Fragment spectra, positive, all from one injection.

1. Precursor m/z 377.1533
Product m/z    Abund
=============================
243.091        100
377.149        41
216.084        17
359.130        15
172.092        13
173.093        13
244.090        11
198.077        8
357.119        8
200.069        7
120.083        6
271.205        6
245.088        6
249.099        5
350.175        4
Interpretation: Tentative formulas, best first: C19H25N2O4S+ 0.26. Elutes at 2.0 min.

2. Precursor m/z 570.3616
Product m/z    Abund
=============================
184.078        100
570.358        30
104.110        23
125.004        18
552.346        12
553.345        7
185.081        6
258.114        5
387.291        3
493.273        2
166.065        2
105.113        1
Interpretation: Likely the lipid LPC 22:5 (C30H52NO7P, [M+H]+). Elutes at 5.5 min.
Peaks:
  570.358 = C30H53NO7P+ precursor
  552.346 = C30H51NO6P+ loss of H2O
  258.114 = C15H16NO3+
  184.078 = C12H10NO+

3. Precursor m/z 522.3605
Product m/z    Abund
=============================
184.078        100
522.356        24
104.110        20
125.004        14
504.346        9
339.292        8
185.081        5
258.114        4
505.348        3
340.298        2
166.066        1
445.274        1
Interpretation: Ion formula C26H53NO7P+; adduct and structure open. Much of the strong signal is not assigned to this ion. Elutes at 5.6 min.

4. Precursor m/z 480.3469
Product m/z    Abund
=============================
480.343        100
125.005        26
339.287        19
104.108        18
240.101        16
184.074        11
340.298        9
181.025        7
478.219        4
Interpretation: Ion formula C24H51NO6P+; adduct and structure open. Likely class: Glycerophospholipids. Elutes at 5.6 min.
Peaks:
  480.343 = C24H51NO6P+ precursor
  339.287 = C21H39O3+
  181.025 = C5H10O5P+
  104.108 = C5H14NO+

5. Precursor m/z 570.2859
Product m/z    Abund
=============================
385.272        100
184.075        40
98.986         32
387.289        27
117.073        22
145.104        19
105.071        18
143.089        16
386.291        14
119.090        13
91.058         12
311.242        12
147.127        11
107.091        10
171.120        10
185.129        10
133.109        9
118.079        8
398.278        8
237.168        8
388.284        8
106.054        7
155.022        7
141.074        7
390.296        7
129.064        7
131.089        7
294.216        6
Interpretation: Ion formula C28H45NO9P+; adduct and structure open. Elutes at 5.8 min.

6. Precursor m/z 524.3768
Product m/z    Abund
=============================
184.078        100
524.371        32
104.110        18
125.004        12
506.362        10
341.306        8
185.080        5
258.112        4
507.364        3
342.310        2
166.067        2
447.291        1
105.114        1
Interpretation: Ion formula C26H55NO7P+; adduct and structure open. Likely class: Glycerophospholipids. A better scan would help confirm this. Elutes at 6.0 min.
Peaks:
  524.371 = C26H55NO7P+ precursor
  506.362 = C26H53NO6P+ loss of H2O
  341.306 = C21H41O3+
  184.078 = C12H10NO+

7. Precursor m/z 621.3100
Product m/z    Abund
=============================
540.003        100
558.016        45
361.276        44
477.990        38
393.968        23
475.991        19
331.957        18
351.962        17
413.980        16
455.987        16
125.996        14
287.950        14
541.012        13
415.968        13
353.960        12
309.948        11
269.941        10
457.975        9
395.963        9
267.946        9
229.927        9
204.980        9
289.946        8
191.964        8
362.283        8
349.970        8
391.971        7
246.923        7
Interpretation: Ion formula C29H50O12P+; adduct and structure open. A better scan would help confirm this. Much of the strong signal is not assigned to this ion. Elutes at 6.2 min.

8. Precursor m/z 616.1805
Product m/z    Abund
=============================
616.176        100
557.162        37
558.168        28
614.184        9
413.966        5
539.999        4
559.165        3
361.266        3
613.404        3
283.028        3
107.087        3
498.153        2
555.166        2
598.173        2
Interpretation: Fragments with one fitting formula: 107.087 C8H11+. Tentative formulas, best first: C26H35NO14P+ 0.23. Elutes at 6.2 min.

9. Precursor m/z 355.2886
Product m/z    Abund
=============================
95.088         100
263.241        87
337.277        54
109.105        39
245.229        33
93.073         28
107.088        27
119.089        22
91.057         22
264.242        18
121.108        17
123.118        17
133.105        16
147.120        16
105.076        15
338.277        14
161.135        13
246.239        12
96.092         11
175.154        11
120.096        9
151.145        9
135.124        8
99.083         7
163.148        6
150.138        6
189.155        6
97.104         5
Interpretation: Best ion formula, uncertain: C21H39O4+. The call may need more than this one scan. Much of the strong signal is not assigned to this ion. Elutes at 6.5 min.

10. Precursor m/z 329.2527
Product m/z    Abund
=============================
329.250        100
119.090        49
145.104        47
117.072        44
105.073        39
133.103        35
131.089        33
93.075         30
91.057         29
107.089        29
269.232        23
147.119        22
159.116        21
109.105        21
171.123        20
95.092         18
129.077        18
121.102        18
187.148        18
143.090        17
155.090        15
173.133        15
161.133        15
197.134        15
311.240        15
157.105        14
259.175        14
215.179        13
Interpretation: Best ion formula, uncertain: C22H33O2+. A better scan would help confirm this. Much of the strong signal is not assigned to this ion. Elutes at 6.8 min.

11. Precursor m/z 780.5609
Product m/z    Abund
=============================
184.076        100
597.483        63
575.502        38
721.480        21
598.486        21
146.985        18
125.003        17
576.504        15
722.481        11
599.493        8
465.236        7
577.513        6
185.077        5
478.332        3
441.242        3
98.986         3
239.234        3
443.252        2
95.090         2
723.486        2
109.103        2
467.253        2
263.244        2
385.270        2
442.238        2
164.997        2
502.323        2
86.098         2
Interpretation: Best ion formula, uncertain: C42H80NNaO8P+. Likely class: Glycerophospholipids. Elutes at 7.4 min.
Peaks:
  722.481 = C38H70NNaO8P+ loss of C4H10
  721.480 = C39H71NaO8P+ loss of C3H9N
  465.236 = C23H39NaO6P+
  185.077 = C7H14NaO4+
  184.076 = C12H10NO+
  146.985 = C4H4O4P+

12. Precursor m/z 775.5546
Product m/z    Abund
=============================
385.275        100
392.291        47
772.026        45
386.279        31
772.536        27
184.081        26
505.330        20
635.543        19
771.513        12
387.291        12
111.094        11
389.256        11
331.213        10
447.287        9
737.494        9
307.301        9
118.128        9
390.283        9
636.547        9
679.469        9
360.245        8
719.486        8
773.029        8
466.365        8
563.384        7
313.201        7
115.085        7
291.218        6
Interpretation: Fragments with one fitting formula: 115.085 C5H11N2O+. Elutes at 8.4 min.

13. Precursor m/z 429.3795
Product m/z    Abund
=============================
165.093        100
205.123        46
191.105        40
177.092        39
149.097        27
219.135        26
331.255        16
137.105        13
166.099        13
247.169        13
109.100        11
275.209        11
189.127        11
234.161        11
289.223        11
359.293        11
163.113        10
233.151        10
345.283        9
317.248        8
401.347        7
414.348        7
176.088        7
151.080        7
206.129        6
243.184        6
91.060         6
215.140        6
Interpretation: Tentative formulas, best first: C29H49O2+ 0.13. Elutes at 8.7 min.

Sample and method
Acquired on: micrOTOF-Q II
Study design: Hearts of C3H/HeJ mice infected with Trypanosoma cruzi were extracted into aqueous and organic fractions and profiled by LC-MS to study determinants of Chagas disease progression. Samples cover different infection durations and extract types, plus QC, blanks and check mixes.
Preparation in this study: Heart tissue extracted into aqueous and organic phases; analysed by LC-MS on a micrOTOF-Q II.
Sample metadata: run type: pooled QC
Data set: Determinants of Chagas disease progression
Accession: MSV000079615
